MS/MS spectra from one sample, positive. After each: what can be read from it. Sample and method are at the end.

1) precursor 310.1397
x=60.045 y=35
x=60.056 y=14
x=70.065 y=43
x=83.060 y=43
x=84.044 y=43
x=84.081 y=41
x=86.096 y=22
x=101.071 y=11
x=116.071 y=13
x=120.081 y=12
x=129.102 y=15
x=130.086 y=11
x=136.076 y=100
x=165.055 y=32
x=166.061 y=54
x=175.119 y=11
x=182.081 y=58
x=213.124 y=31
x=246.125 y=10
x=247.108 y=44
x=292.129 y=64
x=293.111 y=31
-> Tentatively Gln-Tyr, NC(=O)CCC(N)C(=O)NC(Cc1ccc(O)cc1)C(=O)O or a related isomer (C14H19N3O5, [M+H]+). (p = 0.54). Observed at 0.5 min.
Fragment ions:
  m/z 293.111 C14H17N2O5+ loss of NH3
  m/z 292.129 C14H18N3O4+ loss of H2O
  m/z 247.108 C13H15N2O3+ loss of CH5NO2
  m/z 246.125 C13H16N3O2+ loss of CH2O2 + H2O
  m/z 213.124 C10H17N2O3+ loss of C4H3NO2
  m/z 182.081 C9H12NO3+
  m/z 166.061 C7H8N3O2+
  m/z 165.055 C9H9O3+
  m/z 136.076 C8H10NO+
  m/z 130.086 C6H12NO2+
  m/z 129.102 C6H13N2O+
  m/z 120.081 C8H10N+
  m/z 116.071 C5H10NO2+
  m/z 101.071 C4H9N2O+
  m/z 86.096 C5H12N+
  m/z 84.081 C5H10N+
  m/z 84.044 C4H6NO+
  m/z 83.060 C4H7N2+
  m/z 70.065 C4H8N+
  m/z 60.045 C2H6NO+
Chance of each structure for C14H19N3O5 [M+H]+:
  Gln-Tyr, NC(=O)CCC(N)C(=O)NC(Cc1ccc(O)cc1)C(=O)O 54%
  not listed 46%

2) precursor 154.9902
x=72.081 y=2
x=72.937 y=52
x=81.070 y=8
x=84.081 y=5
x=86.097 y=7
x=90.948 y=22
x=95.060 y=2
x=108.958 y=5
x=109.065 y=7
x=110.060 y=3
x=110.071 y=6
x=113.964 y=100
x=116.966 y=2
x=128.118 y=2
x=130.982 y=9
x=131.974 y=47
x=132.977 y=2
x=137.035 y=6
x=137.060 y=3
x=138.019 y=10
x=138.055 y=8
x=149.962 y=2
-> Likely inorganic or metal-containing ion. (p = 0.80). Observed at 0.5 min.

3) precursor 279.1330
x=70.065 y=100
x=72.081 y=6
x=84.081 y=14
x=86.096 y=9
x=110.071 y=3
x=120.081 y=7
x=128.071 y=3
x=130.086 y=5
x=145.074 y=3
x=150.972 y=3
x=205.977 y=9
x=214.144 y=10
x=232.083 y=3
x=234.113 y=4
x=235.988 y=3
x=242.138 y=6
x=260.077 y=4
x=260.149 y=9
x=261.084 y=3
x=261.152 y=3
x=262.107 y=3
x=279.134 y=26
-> Likely formula C14H18N2O4 ([M+H]+, ion C14H19N2O4+). A better scan would help confirm this. (p = 0.90). Observed at 0.5 min.
Fragment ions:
  m/z 279.134 C14H19N2O4+ precursor
  m/z 234.113 C13H16NO3+ loss of CH3NO
  m/z 130.086 C6H12NO2+
  m/z 120.081 C8H10N+
  m/z 86.096 C5H12N+
  m/z 84.081 C5H10N+
  m/z 72.081 C4H10N+
  m/z 70.065 C4H8N+
Chance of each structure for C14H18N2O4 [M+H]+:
  NC(Cc1ccccc1)C(=O)N1CC(O)CC1C(=O)O 35%
  not listed 65%

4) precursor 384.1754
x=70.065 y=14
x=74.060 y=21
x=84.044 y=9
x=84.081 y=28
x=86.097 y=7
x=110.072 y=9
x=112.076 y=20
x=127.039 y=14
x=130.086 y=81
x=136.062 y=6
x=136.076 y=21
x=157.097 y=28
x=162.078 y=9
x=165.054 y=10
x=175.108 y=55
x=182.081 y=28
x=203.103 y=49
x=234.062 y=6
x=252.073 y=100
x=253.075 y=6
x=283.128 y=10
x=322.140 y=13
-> Tentatively Thr-Thr-Tyr, CC(O)C(N)C(=O)NC(C(=O)NC(Cc1ccc(O)cc1)C(=O)O)C(C)O or a related isomer (C17H25N3O7, [M+H]+). (p = 0.52). Observed at 0.6 min.
Fragment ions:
  m/z 322.140 C15H20N3O5+ loss of C2H6O2
  m/z 283.128 C13H19N2O5+
  m/z 252.073 C11H12N2O5+•
  m/z 234.062 C8H12NO7+
  m/z 203.103 C8H15N2O4+
  m/z 182.081 C9H12NO3+
  m/z 175.108 C7H15N2O3+
  m/z 165.054 C9H9O3+
  m/z 157.097 C7H13N2O2+
  m/z 136.076 C8H10NO+
  m/z 130.086 C6H12NO2+
  m/z 127.039 C6H7O3+
  m/z 112.076 C6H10NO+
  m/z 110.072 C5H8N3+
  m/z 86.097 C5H12N+
  m/z 84.081 C5H10N+
  m/z 84.044 C4H6NO+
  m/z 74.060 C3H8NO+
  m/z 70.065 C4H8N+
Chance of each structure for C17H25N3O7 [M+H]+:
  Thr-Thr-Tyr, CC(O)C(N)C(=O)NC(C(=O)NC(Cc1ccc(O)cc1)C(=O)O)C(C)O 35%
  not listed 65%

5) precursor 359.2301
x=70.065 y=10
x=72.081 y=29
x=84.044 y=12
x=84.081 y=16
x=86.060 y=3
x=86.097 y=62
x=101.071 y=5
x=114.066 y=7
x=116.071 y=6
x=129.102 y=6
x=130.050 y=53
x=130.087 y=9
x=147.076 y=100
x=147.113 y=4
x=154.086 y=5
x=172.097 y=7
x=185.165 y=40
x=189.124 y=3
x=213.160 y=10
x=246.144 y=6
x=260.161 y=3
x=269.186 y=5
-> Likely formula C16H30N4O5 ([M+H]+, ion C16H31N4O5+). (p = 0.97). Observed at 0.5 min.
Fragment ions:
  m/z 269.186 C14H25N2O3+ loss of C2H6N2O2
  m/z 246.144 C10H20N3O4+
  m/z 213.160 C11H21N2O2+
  m/z 185.165 C10H21N2O+
  m/z 172.097 C8H14NO3+
  m/z 154.086 C8H12NO2+
  m/z 147.113 C6H15N2O2+
  m/z 147.076 C5H11N2O3+
  m/z 130.087 C6H12NO2+
  m/z 130.050 C5H8NO3+
  m/z 129.102 C6H13N2O+
  m/z 116.071 C5H10NO2+
  m/z 114.066 C4H8N3O+
  m/z 101.071 C4H9N2O+
  m/z 86.097 C5H12N+
  m/z 84.081 C5H10N+
  m/z 84.044 C4H6NO+
  m/z 72.081 C4H10N+
  m/z 70.065 C4H8N+
Chance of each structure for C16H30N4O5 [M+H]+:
  Val-Leu-Gln, CC(C)CC(NC(=O)C(N)C(C)C)C(=O)NC(CCC(N)=O)C(=O)O 21%
  Val-Ile-Gln, CCC(C)C(NC(=O)C(N)C(C)C)C(=O)NC(CCC(N)=O)C(=O)O 12%
  not listed 67%

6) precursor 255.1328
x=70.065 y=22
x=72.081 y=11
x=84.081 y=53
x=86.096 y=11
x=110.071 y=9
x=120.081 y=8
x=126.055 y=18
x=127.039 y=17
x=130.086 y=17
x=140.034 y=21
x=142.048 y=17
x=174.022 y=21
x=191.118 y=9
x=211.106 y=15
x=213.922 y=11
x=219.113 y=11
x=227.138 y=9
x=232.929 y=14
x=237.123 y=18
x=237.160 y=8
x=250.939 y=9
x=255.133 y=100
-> Tentative composition C12H19N2O4+. A better scan would help confirm this. (p = 0.73). Observed at 0.6 min.
Fragment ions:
  m/z 255.133 C12H19N2O4+ precursor
  m/z 237.123 C12H17N2O3+ loss of H2O
  m/z 227.138 C11H19N2O3+ loss of CO
  m/z 219.113 C12H15N2O2+ loss of 2 H2O
  m/z 191.118 C11H15N2O+ loss of CH2O2 + H2O
  m/z 140.034 C6H6NO3+
  m/z 130.086 C6H12NO2+
  m/z 127.039 C6H7O3+
  m/z 126.055 C6H8NO2+
  m/z 120.081 C8H10N+
  m/z 86.096 C5H12N+
  m/z 84.081 C5H10N+
  m/z 72.081 C4H10N+
  m/z 70.065 C4H8N+
Chance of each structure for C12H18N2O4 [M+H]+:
  Furosine, NC(CCCCNCC(=O)c1ccco1)C(=O)O 6%
  Pyridosine, Cc1cc(=O)c(O)cn1CCCCC(N)C(=O)O 4%
  not listed 90%

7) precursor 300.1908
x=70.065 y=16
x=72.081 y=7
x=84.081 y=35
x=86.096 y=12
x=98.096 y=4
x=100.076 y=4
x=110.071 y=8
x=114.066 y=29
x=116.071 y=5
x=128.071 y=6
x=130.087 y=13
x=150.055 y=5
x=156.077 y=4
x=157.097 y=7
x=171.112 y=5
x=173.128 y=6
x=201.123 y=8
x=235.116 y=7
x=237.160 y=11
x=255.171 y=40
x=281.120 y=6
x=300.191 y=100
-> Tentative composition C14H26N3O4+. This ion alone may not settle the call. (p = 0.56). Observed at 0.5 min.
Fragment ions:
  m/z 300.191 C14H26N3O4+ precursor
  m/z 255.171 C13H23N2O3+ loss of CH3NO
  m/z 237.160 C13H21N2O2+ loss of CH5NO2
  m/z 201.123 C9H17N2O3+ loss of C5H9NO
  m/z 173.128 C8H17N2O2+
  m/z 171.112 C8H15N2O2+
  m/z 157.097 C7H13N2O2+
  m/z 156.077 C6H10N3O2+
  m/z 150.055 C8H8NO2+
  m/z 130.087 C6H12NO2+
  m/z 128.071 C6H10NO2+
  m/z 114.066 C4H8N3O+
  m/z 110.071 C5H8N3+
  m/z 100.076 C5H10NO+
  m/z 98.096 C6H12N+
  m/z 86.096 C5H12N+
  m/z 84.081 C5H10N+
  m/z 72.081 C4H10N+
  m/z 70.065 C4H8N+

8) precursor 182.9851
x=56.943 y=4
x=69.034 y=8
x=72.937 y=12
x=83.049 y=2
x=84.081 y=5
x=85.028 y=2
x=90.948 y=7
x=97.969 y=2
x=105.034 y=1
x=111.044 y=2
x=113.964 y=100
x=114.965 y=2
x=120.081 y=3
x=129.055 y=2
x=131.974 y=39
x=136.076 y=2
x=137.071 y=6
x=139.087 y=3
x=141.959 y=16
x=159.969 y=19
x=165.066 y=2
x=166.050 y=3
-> Likely inorganic or metal-containing ion. (p = 0.80). Observed at 0.6 min.

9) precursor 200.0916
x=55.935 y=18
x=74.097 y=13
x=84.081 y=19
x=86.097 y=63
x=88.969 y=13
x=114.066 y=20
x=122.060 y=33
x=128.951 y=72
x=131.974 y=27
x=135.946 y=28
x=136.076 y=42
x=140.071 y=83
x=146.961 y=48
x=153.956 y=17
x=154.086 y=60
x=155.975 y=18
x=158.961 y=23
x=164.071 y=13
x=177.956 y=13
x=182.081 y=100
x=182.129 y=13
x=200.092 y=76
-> Likely formula C9H13NO4 ([M+H]+, ion C9H14NO4+). (p = 0.73). Observed at 0.5 min.
Fragment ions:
  m/z 200.092 C9H14NO4+ precursor
  m/z 182.081 C9H12NO3+ loss of H2O
  m/z 164.071 C9H10NO2+ loss of 2 H2O
  m/z 154.086 C8H12NO2+ loss of CH2O2
  m/z 140.071 C7H10NO2+ loss of C2H4O2
  m/z 136.076 C8H10NO+ loss of CH2O2 + H2O
  m/z 122.060 C7H8NO+ loss of C2H6O3
  m/z 86.097 C5H12N+
  m/z 84.081 C5H10N+

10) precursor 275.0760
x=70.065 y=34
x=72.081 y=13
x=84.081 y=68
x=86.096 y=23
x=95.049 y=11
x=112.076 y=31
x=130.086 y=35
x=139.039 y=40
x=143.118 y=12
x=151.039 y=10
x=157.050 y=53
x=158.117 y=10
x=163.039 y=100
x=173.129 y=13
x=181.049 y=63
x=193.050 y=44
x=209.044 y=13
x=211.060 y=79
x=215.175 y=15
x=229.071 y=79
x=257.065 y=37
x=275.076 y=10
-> [M+Na]+ of C10H12N4O4; best candidate, uncertain: Deoxyinosine, O=c1[nH]cnc2c1ncn2C1CC(O)C(CO)O1. A better scan would help confirm this. (p = 0.59). Observed at 0.5 min.
Fragment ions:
  m/z 275.076 C10H12N4NaO4+ precursor
  m/z 257.065 C10H10N4NaO3+ loss of H2O
  m/z 229.071 C9H10N4NaO2+ loss of CH2O2
  m/z 211.060 C9H8N4NaO+ loss of CH2O2 + H2O
  m/z 157.050 C7H9O4+
  m/z 151.039 C8H7O3+
  m/z 139.039 C7H7O3+
  m/z 112.076 C6H10NO+
  m/z 95.049 C6H7O+
  m/z 84.081 C5H10N+
  m/z 72.081 C4H10N+
  m/z 70.065 C4H8N+
Chance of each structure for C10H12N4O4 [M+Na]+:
  Deoxyinosine, O=c1[nH]cnc2c1ncn2C1CC(O)C(CO)O1 59%
  not listed 41%

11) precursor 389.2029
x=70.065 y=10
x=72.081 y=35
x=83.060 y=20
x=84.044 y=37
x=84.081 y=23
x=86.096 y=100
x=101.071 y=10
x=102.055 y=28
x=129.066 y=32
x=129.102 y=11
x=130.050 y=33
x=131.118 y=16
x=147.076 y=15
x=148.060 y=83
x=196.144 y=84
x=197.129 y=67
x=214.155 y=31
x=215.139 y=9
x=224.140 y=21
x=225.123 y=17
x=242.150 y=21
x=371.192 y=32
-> Tentatively Gln-Leu-Glu, CC(C)CC(NC(=O)C(N)CCC(N)=O)C(=O)NC(CCC(=O)O)C(=O)O or a related isomer (C16H28N4O7, [M+H]+). (p = 0.52). Observed at 0.5 min.
Fragment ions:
  m/z 371.192 C16H27N4O6+ loss of H2O
  m/z 242.150 C11H20N3O3+
  m/z 225.123 C11H17N2O3+
  m/z 224.140 C11H18N3O2+
  m/z 215.139 C10H19N2O3+
  m/z 214.155 C10H20N3O2+
  m/z 197.129 C10H17N2O2+
  m/z 196.144 C10H18N3O+
  m/z 148.060 C5H10NO4+
  m/z 147.076 C5H11N2O3+
  m/z 131.118 C6H15N2O+
  m/z 130.050 C5H8NO3+
  m/z 129.102 C6H13N2O+
  m/z 129.066 C5H9N2O2+
  m/z 102.055 C4H8NO2+
  m/z 101.071 C4H9N2O+
  m/z 86.096 C5H12N+
  m/z 84.081 C5H10N+
  m/z 84.044 C4H6NO+
  m/z 83.060 C4H7N2+
  m/z 72.081 C4H10N+
  m/z 70.065 C4H8N+
Chance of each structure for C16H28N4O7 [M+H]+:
  Gln-Leu-Glu, CC(C)CC(NC(=O)C(N)CCC(N)=O)C(=O)NC(CCC(=O)O)C(=O)O 41%
  Gln-Ile-Glu, CCC(C)C(NC(=O)C(N)CCC(N)=O)C(=O)NC(CCC(=O)O)C(=O)O 4%
  not listed 55%

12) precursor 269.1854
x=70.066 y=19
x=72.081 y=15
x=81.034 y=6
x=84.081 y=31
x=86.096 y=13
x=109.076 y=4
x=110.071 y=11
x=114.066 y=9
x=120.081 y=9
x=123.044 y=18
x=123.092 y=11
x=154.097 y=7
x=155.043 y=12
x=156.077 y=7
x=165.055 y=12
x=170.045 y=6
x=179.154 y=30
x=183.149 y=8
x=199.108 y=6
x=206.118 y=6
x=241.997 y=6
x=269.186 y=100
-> Fragments with one fitting formula: 123.092 C7H11N2+, 120.081 C8H10N+, 109.076 C6H9N2+, 86.096 C5H12N+, 84.081 C5H10N+, 81.034 C5H5O+, 72.081 C4H10N+, 70.066 C4H8N+. Candidate ion formulas, none certain: C14H25N2O3+ (score 0.27, explains 69%). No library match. Observed at 0.6 min.

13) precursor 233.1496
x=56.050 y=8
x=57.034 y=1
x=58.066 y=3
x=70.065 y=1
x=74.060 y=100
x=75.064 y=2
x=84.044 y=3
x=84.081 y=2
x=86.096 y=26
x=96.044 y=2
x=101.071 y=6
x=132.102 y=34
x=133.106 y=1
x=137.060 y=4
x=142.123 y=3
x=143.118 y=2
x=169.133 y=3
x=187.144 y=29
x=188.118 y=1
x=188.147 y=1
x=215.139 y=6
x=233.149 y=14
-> Likely formula C10H20N2O4 ([M+H]+, ion C10H21N2O4+). (p = 0.99). Observed at 0.6 min.
Fragment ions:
  m/z 233.149 C10H21N2O4+ precursor
  m/z 215.139 C10H19N2O3+ loss of H2O
  m/z 187.144 C9H19N2O2+ loss of CH2O2
  m/z 132.102 C6H14NO2+
  m/z 101.071 C4H9N2O+
  m/z 86.096 C5H12N+
  m/z 74.060 C3H8NO+
  m/z 56.050 C3H6N+
Chance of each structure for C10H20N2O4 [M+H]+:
  Threonylleucine, CC(C)CC(NC(=O)C(N)C(C)O)C(=O)O 30%
  Thr-Ile, CCC(C)C(NC(=O)C(N)C(C)O)C(=O)O 10%
  not listed 60%

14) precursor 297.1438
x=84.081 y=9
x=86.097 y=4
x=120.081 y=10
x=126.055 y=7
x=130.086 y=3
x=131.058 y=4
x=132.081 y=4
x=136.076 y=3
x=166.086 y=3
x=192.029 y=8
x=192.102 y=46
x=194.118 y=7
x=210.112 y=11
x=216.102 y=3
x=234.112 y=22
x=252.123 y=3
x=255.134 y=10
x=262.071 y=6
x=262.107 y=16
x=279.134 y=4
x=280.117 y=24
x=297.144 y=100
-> Likely formula C14H20N2O5 ([M+H]+, ion C14H21N2O5+). A better scan would help confirm this. (p = 0.70). Observed at 0.6 min.
Fragment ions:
  m/z 297.144 C14H21N2O5+ precursor
  m/z 280.117 C14H18NO5+ loss of NH3
  m/z 279.134 C14H19N2O4+ loss of H2O
  m/z 262.107 C14H16NO4+ loss of H2O + NH3
  m/z 255.134 C12H19N2O4+ loss of C2H2O
  m/z 252.123 C13H18NO4+ loss of CH3NO
  m/z 234.112 C13H16NO3+ loss of CH5NO2
  m/z 216.102 C13H14NO2+ loss of CH7NO3
  m/z 210.112 C11H16NO3+ loss of C3H5NO2
  m/z 194.118 C11H16NO2+
  m/z 192.102 C11H14NO2+
  m/z 166.086 C9H12NO2+
  m/z 136.076 C8H10NO+
  m/z 132.081 C9H10N+
  m/z 130.086 C6H12NO2+
  m/z 126.055 C6H8NO2+
  m/z 120.081 C8H10N+
  m/z 86.097 C5H12N+
  m/z 84.081 C5H10N+

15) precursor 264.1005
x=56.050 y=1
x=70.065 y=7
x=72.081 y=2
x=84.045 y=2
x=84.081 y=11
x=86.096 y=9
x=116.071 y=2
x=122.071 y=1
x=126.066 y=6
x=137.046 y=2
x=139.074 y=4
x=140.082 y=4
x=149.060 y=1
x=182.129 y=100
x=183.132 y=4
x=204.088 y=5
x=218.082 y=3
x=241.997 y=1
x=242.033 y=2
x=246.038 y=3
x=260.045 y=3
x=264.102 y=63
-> Fragments with one fitting formula: 86.096 C5H12N+, 84.081 C5H10N+, 70.065 C4H8N+. Candidate ion formulas, none certain: C9H18N3O4S+ (score 0.10, explains 67%). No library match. Observed at 0.6 min.

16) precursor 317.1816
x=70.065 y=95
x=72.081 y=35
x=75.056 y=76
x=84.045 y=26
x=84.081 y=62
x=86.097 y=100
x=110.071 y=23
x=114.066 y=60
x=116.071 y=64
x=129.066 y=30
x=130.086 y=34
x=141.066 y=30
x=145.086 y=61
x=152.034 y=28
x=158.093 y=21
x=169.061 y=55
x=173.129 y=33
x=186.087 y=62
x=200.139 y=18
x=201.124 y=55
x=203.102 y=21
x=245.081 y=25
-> Likely formula C13H24N4O5 ([M+H]+, ion C13H25N4O5+). (p = 0.81). Observed at 0.6 min.
Fragment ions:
  m/z 203.102 C8H15N2O4+
  m/z 201.124 C9H17N2O3+
  m/z 200.139 C9H18N3O2+
  m/z 186.087 C7H12N3O3+
  m/z 173.129 C8H17N2O2+
  m/z 169.061 C7H9N2O3+
  m/z 158.093 C6H12N3O2+
  m/z 152.034 C7H6NO3+
  m/z 145.086 C7H13O3+
  m/z 141.066 C6H9N2O2+
  m/z 130.086 C6H12NO2+
  m/z 129.066 C5H9N2O2+
  m/z 116.071 C5H10NO2+
  m/z 114.066 C4H8N3O+
  m/z 110.071 C5H8N3+
  m/z 86.097 C5H12N+
  m/z 84.081 C5H10N+
  m/z 84.045 C4H6NO+
  m/z 75.056 C2H7N2O+
  m/z 72.081 C4H10N+
  m/z 70.065 C4H8N+

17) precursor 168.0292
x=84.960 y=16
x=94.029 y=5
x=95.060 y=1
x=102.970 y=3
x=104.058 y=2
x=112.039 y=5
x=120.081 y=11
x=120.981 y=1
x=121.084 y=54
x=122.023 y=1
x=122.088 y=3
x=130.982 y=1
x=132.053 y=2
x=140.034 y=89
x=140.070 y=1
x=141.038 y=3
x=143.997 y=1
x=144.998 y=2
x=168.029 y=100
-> [M+H]+ of C7H5NO4, probably 2,6-Pyridinedicarboxylic acid, O=C(O)c1cccc(C(=O)O)n1. (p = 0.72). Observed at 0.5 min.
Fragment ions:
  m/z 168.029 C7H6NO4+ precursor
  m/z 140.034 C6H6NO3+ loss of CO
  m/z 112.039 C5H6NO2+ loss of C2O2
  m/z 94.029 C5H4NO+ loss of C2H2O3
Chance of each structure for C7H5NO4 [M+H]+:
  2,6-Pyridinedicarboxylic acid, O=C(O)c1cccc(C(=O)O)n1 72%
  not listed 28%

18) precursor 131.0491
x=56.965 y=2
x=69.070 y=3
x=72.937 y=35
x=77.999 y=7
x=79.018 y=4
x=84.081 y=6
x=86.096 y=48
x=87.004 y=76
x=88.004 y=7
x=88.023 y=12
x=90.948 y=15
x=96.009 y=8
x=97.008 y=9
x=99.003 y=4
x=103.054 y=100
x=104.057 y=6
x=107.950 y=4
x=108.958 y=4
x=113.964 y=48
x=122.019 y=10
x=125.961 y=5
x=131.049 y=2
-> Precursor loses CO to 103.054. Fragments with one fitting formula: 103.054 C8H7+, 84.081 C5H10N+. No formula scored well. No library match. Observed at 0.5 min.

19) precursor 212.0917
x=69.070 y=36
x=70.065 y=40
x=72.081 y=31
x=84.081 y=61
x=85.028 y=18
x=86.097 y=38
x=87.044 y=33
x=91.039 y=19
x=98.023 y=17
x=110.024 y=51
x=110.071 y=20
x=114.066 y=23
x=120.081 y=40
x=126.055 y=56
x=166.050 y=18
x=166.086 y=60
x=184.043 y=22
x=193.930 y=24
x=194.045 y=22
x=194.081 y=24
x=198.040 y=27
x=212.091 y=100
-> Precursor loses H2O to 194.081, CH2O2 to 166.086, C2H6O to 166.050. Candidate ion formulas, none certain: C10H14NO4+ (score 0.89, explains 75%). If right, neutral C10H13NO4, [M+H]+. Under C10H14NO4+: fragment formulas: 194.081 C10H12NO3+, 166.086 C9H12NO2+, 166.050 C8H8NO3+, 126.055 C6H8NO2+, 120.081 C8H10N+, 110.024 C5H4NO2+, 98.023 C4H4NO2+, 91.039 C3H7O3+, 87.044 C4H7O2+, 85.028 C4H5O2+, 84.081 C5H10N+, 72.081 C4H10N+, 70.065 C4H8N+, 69.070 C5H9+. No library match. Observed at 0.6 min.

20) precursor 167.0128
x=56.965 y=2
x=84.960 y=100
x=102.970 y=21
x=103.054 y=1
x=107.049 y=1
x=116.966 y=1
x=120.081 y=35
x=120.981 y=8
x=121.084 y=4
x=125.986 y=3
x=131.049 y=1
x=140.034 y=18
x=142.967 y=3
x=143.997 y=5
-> Probably not a sample metabolite as such: calcium adduct ion, CaC5H7N2O2+. (p = 0.86). Observed at 0.6 min.

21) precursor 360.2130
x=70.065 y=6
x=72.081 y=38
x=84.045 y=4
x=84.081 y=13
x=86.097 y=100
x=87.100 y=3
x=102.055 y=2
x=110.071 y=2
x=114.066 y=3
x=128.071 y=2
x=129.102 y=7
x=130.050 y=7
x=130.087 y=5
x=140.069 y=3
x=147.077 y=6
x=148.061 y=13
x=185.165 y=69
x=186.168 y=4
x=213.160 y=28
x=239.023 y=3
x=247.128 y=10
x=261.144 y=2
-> Tentatively Ile-Val-Glu, CCC(C)C(N)C(=O)NC(C(=O)NC(CCC(=O)O)C(=O)O)C(C)C or a related isomer (C16H29N3O6, [M+H]+). (p = 0.51). Observed at 0.6 min.
Fragment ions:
  m/z 247.128 C10H19N2O5+
  m/z 213.160 C11H21N2O2+
  m/z 185.165 C10H21N2O+
  m/z 148.061 C5H10NO4+
  m/z 147.077 C5H11N2O3+
  m/z 130.087 C6H12NO2+
  m/z 130.050 C5H8NO3+
  m/z 129.102 C6H13N2O+
  m/z 86.097 C5H12N+
  m/z 84.081 C5H10N+
  m/z 72.081 C4H10N+
  m/z 70.065 C4H8N+
Chance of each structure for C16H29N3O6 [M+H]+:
  Leu-Val-Glu, CC(C)CC(N)C(=O)NC(C(=O)NC(CCC(=O)O)C(=O)O)C(C)C 18%
  Ile-Val-Glu, CCC(C)C(N)C(=O)NC(C(=O)NC(CCC(=O)O)C(=O)O)C(C)C 9%
  Val-Leu-Glu, CC(C)CC(NC(=O)C(N)C(C)C)C(=O)NC(CCC(=O)O)C(=O)O 4%
  not listed 69%

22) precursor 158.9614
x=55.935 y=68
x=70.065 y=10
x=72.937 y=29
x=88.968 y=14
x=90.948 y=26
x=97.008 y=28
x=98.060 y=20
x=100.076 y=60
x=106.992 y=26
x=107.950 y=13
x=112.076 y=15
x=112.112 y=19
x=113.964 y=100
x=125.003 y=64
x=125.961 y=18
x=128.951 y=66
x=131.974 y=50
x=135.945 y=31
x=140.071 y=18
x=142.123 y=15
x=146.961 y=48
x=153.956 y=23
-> Probably not a sample metabolite as such: iron adduct ion, FeC3H5NO3+. (p = 0.97). Observed at 0.5 min.

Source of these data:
Organism: Mus musculus
Acquired on: Q Exactive
Preparation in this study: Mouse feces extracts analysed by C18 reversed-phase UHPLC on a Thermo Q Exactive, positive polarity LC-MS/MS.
Genotype: ob/ob leptin-deficient
Medium: normal chow diet
Material: feces
Data set: SEED - Fpr1
Repository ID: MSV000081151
